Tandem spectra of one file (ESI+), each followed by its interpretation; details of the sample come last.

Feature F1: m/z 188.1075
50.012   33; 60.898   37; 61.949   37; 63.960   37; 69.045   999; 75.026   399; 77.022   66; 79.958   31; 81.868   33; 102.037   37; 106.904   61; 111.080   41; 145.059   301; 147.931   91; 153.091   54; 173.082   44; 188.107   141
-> No formula scored well. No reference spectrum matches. Retention 12.1 min.

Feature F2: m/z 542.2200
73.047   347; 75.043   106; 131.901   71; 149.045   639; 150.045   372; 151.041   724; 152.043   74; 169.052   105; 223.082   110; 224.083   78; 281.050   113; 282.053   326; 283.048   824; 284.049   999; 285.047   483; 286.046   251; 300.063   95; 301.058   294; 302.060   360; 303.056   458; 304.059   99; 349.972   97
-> Fragments with one fitting formula: 75.043 C3H7O2+. Candidate ion formulas, none certain: C29H36NO7S+ (92% of fragment height). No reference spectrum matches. Retention 12.9 min.

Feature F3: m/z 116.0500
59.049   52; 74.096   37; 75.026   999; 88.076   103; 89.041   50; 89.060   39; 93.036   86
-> No formula scored well. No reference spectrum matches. Retention 12.0 min.

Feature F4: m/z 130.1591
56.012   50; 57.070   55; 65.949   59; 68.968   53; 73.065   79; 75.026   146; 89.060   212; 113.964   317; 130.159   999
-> Composition C8H20N+; not identified further. Retention 12.6 min.

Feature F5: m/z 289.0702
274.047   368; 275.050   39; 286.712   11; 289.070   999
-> C15H13O6+; most likely C15H12O6 as [M+H]+. No structure assigned. Retention 12.8 min.

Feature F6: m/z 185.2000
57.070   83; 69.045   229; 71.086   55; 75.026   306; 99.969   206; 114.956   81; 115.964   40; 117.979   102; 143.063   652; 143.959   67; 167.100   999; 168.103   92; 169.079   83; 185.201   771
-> Fragments with one fitting formula: 71.086 C5H11+, 57.070 C4H9+. No formula scored well. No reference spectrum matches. Retention 14.1 min.

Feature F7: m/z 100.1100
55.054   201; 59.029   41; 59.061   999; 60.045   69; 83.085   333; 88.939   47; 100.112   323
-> Fragments with one fitting formula: 83.085 C6H11+. No formula scored well. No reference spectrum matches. Retention 12.5 min.

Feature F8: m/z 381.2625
69.070   45 C5H9+; 71.085   45 C5H11+; 89.059   64; 95.085   63 C7H11+; 123.044   506 C7H7O2+; 133.065   82 C9H9O+; 149.023   67 C8H5O3+; 149.060   328 C9H9O2+; 163.075   460 C10H11O2+; 167.034   999 C8H7O4+; 168.037   51; 177.055   75 C10H9O3+; 177.091   89 C11H13O2+; 189.092   59 C12H13O2+; 191.071   53 C11H11O3+; 317.247   68 C21H33O2+; 327.231   86 C22H31O2+; 345.240   372 C22H33O3+
-> Tentatively Phanerosporic acid, CC(O)CCCCCCCCCCCCCc1cc(O)cc(O)c1C(=O)O or a related isomer (C22H36O5, [M+H]+). Retention 11.6 min.
Possible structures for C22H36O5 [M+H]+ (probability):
- Phanerosporic acid, CC(O)CCCCCCCCCCCCCc1cc(O)cc(O)c1C(=O)O, p=32%
- not listed, p=68%

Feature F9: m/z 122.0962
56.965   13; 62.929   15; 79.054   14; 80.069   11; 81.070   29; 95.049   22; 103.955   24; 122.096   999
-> Composition C8H12N+; not identified further. Retention 11.5 min.

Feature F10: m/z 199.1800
65.929   55; 69.070   165 C5H9+; 70.983   67; 74.096   999 C4H12N+; 81.070   72 C6H9+; 100.076   174 C5H10NO+; 107.086   77 C8H11+; 111.117   74 C8H15+; 116.091   64; 131.031   61; 140.932   59; 157.083   112; 182.090   70; 199.181   656 C11H23N2O+ (precursor)
-> C11H23N2O+; most likely C11H22N2O as [M+H]+. No structure assigned. Retention 12.5 min.
Possible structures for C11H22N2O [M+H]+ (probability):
- 3-cyclohexyl-1,1-diethylurea, CCN(CC)C(=O)NC1CCCCC1, p=21%
- not listed, p=79%

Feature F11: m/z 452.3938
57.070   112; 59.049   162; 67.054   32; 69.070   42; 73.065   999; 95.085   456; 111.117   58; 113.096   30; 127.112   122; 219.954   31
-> Fragments with one fitting formula: 111.117 C8H15+, 59.049 C3H7O+, 57.070 C4H9+. No formula scored well. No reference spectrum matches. Retention 11.7 min.

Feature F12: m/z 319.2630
75.026   207; 123.044   999 C7H7O2+; 258.189   131
-> Best ion formula, uncertain: C21H35O2+. Retention 11.4 min.
Possible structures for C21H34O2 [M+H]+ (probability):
- tetradecyl benzoate, CCCCCCCCCCCCCCOC(=O)c1ccccc1, p=36%
- not listed, p=64%

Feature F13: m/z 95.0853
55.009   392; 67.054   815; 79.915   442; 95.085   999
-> Best ion formula, uncertain: C7H11+. Possibly formed in the source. Retention 11.7 min.

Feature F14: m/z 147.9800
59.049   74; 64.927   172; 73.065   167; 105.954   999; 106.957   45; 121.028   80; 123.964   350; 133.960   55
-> Reads as inorganic or metal-containing ion. Retention 13.4 min.

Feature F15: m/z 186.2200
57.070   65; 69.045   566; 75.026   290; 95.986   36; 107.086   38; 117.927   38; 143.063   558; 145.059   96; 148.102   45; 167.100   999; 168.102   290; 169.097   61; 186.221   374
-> Fragments with one fitting formula: 57.070 C4H9+. No formula scored well. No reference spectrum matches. Retention 13.2 min.

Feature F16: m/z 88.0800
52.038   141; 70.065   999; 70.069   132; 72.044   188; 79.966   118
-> Neutral losses: H2O to 70.069. No formula scored well. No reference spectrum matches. Retention 12.3 min.

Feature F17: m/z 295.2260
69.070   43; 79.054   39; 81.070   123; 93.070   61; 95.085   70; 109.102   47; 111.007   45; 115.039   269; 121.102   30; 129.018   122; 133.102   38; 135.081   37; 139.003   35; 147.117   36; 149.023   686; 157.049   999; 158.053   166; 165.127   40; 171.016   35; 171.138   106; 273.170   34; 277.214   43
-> Best ion formula, uncertain: C18H31O3+. A better scan would help confirm this. Some main peaks are unassigned, so the spectrum may be mixed. Retention 11.3 min.

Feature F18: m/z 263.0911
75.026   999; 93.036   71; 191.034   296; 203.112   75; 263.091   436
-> Composition C14H15O5+; not identified further. A better scan would help confirm this. Some main peaks are unassigned, so the spectrum may be mixed. Retention 11.6 min.

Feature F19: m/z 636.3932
81.033   94 C5H5O+; 85.028   89 C4H5O2+; 109.028   106 C6H5O2+; 123.938   45; 127.039   482 C6H7O3+; 187.060   67 C8H11O5+; 213.037   54 C9H9O6+; 231.050   79 C9H11O7+; 255.048   74 C11H11O7+; 273.061   69 C11H13O8+; 289.070   999 C15H13O6+; 290.073   719 C7H16NO11+; 302.204   47; 308.870   53; 312.017   54; 341.113   47; 474.140   48; 486.958   60; 569.065   56
-> Best ion formula, uncertain: C31H58NO12+. Retention 11.8 min.

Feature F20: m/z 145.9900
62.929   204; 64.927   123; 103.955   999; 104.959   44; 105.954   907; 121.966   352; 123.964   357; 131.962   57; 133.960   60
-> Reads as inorganic or metal-containing ion. Retention 13.0 min.

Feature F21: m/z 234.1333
65.960   67; 111.044   104 C6H7O2+; 155.070   409 C8H11O3+; 173.080   536 C8H13O4+; 217.107   999 C10H17O5+; 227.174   72
-> Likely Lactone G (AA-DEG), O=C1CCCCC(=O)OCCOCCO1 (C10H16O5, [M+NH4]+). Retention 13.5 min.
Possible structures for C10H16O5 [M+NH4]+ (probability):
- Lactone G (AA-DEG), O=C1CCCCC(=O)OCCOCCO1, p=84%
- not listed, p=16%

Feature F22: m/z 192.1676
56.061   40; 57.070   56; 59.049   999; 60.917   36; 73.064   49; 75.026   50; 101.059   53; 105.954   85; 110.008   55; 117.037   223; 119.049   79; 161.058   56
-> C10H23O3+; most likely C10H22O3 as [M+H]+. No structure assigned. The selected precursor is its M+1 isotope peak. Retention 11.4 min.

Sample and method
Organisms in the study include: Bacteria, Fungi
Acquired on: Q Exactive Plus
Method: reverse phase LC-MS/MS, Q Exactive Plus
Extract: ethanol swab extract
Material: surface swab extract (ethanol) of wetted wood coupon
Project: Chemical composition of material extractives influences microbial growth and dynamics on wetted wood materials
